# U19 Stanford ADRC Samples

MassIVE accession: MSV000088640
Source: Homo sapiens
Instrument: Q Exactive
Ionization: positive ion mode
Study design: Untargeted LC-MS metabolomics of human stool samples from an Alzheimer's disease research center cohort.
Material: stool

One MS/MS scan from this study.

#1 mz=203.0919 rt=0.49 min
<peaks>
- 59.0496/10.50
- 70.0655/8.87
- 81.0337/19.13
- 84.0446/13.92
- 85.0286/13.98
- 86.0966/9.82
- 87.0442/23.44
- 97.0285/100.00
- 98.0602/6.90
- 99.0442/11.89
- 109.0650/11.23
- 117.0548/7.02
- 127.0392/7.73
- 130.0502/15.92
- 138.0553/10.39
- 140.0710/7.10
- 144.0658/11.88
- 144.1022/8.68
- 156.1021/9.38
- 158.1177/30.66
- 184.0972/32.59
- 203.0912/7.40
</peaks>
Ion formula probably C9H15O5+. Another ion of the same compound would help confirm this. Estimated probability 0.84.
Peak formulas, by exact mass: 59.0496 C3H7O+ | 81.0337 C5H5O+ | 85.0286 C4H5O2+ | 87.0442 C4H7O2+ | 97.0285 C5H5O2+ | 99.0442 C5H7O2+ | 109.0650 C7H9O+ loss of C2H6O4 | 117.0548 C5H9O3+ loss of C4H6O2 | 127.0392 C6H7O3+ loss of C3H8O2 | 203.0912 C9H15O5+ precursor
